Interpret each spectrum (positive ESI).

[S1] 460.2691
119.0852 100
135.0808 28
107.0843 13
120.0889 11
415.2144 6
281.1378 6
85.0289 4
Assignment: By mass alone: 135.0808 C9H11O+, 119.0852 C9H11+. No formula scored well. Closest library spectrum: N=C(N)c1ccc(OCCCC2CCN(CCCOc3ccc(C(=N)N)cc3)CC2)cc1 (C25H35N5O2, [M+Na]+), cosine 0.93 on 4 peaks; too weak to name it. Elutes at 8.8 min.

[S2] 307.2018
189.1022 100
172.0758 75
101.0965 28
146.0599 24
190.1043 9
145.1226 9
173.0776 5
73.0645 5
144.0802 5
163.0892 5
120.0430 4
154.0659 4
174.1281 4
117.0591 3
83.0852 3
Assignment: By mass alone: 145.1226 C8H17O2+, 101.0965 C6H13O+. Formula candidates: C17H27N2O3+ 0.75. If right, neutral C17H26N2O3, [M+H]+. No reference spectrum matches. Elutes at 8.2 min.

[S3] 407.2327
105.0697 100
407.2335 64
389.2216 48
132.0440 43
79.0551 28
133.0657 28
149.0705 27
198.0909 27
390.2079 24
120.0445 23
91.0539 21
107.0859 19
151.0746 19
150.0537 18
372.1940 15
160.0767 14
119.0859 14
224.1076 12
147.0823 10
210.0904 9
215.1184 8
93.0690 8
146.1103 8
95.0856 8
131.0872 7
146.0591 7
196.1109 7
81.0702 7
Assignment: Precursor loses NH3 to 390.2079, H2O to 389.2216. Assigned ions: 389.2216 C25H29N2O2+, 105.0697 C8H9+. Likely formula C25H30N2O3 ([M+H]+, ion C25H31N2O3+). (p = 0.82). Elutes at 8.9 min.

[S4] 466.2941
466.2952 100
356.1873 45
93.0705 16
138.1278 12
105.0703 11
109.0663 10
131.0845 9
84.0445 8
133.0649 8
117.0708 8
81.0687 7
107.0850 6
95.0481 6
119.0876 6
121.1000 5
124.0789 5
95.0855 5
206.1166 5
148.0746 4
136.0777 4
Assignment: Main product ions: 356.1873 C21H26NO4+, 138.1278 C9H16N+, 93.0705 C7H9+. Ion formula probably C29H40NO4+. (p = 0.70). Elutes at 8.5 min.
Structure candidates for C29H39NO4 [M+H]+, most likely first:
  Heronamide A, CCCC=CC=CCC1CC(O)C2C3C(C)=CC4C=CC(O)C(O)C4C(C)=CC=CC3C(=O)N12, p=9%
  Nivelactam B, CCCC=CC=CCC1CC(O)C(O)C2C(C)=CC3C=CC4OC4C3C(C)=CC=CC2C(=O)N1, p=5%
  none of these, p=86%

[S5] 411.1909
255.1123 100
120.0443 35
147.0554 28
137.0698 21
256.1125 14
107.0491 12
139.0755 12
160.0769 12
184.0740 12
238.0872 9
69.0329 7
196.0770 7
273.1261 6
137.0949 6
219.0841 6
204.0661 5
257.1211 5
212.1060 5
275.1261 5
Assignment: Ion formula probably C23H27N2O5+. (p = 0.81). Elutes at 8.4 min.

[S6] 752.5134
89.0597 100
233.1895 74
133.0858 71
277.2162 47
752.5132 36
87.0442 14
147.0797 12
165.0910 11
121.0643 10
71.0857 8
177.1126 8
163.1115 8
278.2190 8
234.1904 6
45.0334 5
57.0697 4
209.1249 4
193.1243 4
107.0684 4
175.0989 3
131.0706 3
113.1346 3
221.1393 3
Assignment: [M+NH4]+ of C38H70O13, probably CC(C)(C)CC(C)(C)c1ccc(OCCOCCOCCOCCOCCOCCOCCOCCOCCOCCOCCOCCO)cc1. Class: Benzene and substituted derivatives. (p = 0.73). Elutes at 9.8 min.
Structure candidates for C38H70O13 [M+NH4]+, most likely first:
  CC(C)(C)CC(C)(C)c1ccc(OCCOCCOCCOCCOCCOCCOCCOCCOCCOCCOCCOCCO)cc1, p=73%
  CCCCCCCCc1ccc(OCCOCCOCCOCCOCCOCCOCCOCCOCCOCCOCCOCCO)cc1, p=4%
  none of these, p=23%

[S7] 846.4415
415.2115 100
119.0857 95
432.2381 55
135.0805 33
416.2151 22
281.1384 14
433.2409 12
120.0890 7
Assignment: By mass alone: 135.0805 C9H11O+, 119.0857 C9H11+. No formula scored well. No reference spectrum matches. Elutes at 8.8 min.

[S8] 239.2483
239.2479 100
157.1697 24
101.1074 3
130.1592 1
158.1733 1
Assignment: Likely formula C15H30N2 ([M+H]+, ion C15H31N2+). Class: Organonitrogen compounds. (p = 0.87). Elutes at 8.0 min.
Structure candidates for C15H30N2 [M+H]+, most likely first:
  CCCCN(C=NC1CCCCC1)CCCC (in silico), p=18%
  none of these, p=82%

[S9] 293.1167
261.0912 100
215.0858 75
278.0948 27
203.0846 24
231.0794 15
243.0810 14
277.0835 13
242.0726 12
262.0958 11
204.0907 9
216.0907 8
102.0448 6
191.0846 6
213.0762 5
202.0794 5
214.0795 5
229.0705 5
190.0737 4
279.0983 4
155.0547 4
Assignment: Precursor loses CH4O to 261.0912. Formula candidates: C11H21N2O5S+ 0.13. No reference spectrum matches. Elutes at 8.5 min.

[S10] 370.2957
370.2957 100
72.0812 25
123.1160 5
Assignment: Assigned ions: 123.1160 C9H15+, 72.0812 C4H10N+. Ion formula C21H40NO4+; adduct and structure open. (p = 1.00). Elutes at 7.8 min.

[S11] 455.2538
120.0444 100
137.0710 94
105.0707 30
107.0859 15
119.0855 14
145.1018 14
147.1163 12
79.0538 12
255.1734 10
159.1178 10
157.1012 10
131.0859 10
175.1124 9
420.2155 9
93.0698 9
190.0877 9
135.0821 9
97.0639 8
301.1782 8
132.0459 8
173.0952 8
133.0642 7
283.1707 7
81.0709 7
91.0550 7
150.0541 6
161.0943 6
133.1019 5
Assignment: Ion formula probably C26H35N2O5+. (p = 0.53). Elutes at 8.9 min.

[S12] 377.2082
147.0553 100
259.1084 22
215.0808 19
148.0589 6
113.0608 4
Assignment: Formula candidates: C20H29N2O5+ 0.11. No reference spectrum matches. Elutes at 7.9 min.

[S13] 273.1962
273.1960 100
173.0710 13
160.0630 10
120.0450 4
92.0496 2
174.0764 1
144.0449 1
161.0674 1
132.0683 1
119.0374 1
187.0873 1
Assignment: [M+H]+ of C17H24N2O, probably 2-nonyl-3H-quinazolin-4-one, CCCCCCCCCc1nc2ccccc2c(=O)[nH]1. Class: Diazanaphthalenes. (p = 0.72). Elutes at 9.4 min.
Structure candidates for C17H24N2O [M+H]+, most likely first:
  2-nonyl-3H-quinazolin-4-one, CCCCCCCCCc1nc2ccccc2c(=O)[nH]1, p=72%
  none of these, p=28%

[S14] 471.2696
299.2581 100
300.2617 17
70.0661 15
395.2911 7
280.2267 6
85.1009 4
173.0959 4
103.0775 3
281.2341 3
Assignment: Formula candidates: C23H39N2O8+ 0.20. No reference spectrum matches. Elutes at 9.1 min.

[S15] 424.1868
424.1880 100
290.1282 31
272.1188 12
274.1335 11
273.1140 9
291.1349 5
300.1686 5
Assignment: Formula candidates: C23H26N3O5+ 0.84. If right, neutral C23H25N3O5, [M+H]+. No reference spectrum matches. Elutes at 8.1 min.

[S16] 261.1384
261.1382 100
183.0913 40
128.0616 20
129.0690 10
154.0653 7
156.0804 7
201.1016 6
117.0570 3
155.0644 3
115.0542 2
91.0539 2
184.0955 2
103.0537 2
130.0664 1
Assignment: Precursor loses C6H6 to 183.0913. Peaks explained: 183.0913 C12H11N2+, 156.0804 C11H10N+, 154.0653 C11H8N+, 129.0690 C10H9+, 115.0542 C9H7+, 91.0539 C7H7+. [M+H]+ of C18H16N2; a weak lead is 2,5-dibenzylpyrazine, c1ccc(Cc2cnc(Cc3ccccc3)cn2)cc1 or something close to it. (p = 0.58). Elutes at 9.0 min.
Structure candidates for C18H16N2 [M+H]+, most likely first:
  2,5-dibenzylpyrazine, c1ccc(Cc2cnc(Cc3ccccc3)cn2)cc1, p=37%
  4,6-dibenzylpyrimidine, c1ccc(Cc2cc(Cc3ccccc3)ncn2)cc1, p=4%
  none of these, p=59%

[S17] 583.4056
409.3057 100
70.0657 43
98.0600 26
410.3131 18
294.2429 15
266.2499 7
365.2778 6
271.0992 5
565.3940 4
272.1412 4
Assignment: Peaks explained: 409.3057 C23H41N2O4+, 70.0657 C4H8N+. Likely formula C30H54N4O7 ([M+H]+, ion C30H55N4O7+). Class: Polypeptides. (p = 0.76). Elutes at 9.6 min.

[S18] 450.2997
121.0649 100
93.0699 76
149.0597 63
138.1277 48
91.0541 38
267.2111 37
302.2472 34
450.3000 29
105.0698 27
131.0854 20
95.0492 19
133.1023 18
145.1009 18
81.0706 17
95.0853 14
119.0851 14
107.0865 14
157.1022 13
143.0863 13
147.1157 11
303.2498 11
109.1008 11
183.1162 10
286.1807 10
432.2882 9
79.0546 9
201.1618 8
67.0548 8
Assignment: Likely formula C29H39NO3 ([M+H]+, ion C29H40NO3+). (p = 0.74). Elutes at 9.2 min.
Structure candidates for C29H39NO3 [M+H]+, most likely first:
  heronamide C, CCCC=CC=CCC1CC=CC=C(C)C=CC=CC(O)C(O)C=C(C)C=CC=CC(=O)N1, p=39%
  CCCC=CC=CCC1C=CC=C(C)C=CC=CCC(O)C(O)C=C(C)C=CC=CC(=O)N1, p=9%
  none of these, p=52%

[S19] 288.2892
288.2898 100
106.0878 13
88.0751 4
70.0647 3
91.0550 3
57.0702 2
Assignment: Ion formula C17H38NO2+; adduct and structure open. Elutes at 8.8 min.

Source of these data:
Organism: Streptomyces sp. BRA-346
Mass spectrometer: ESI-qQTOF Impact II
Method: positive mode UPLC-MS/MS
Extract: ethyl acetate crude extract
Medium: TSBY
Project: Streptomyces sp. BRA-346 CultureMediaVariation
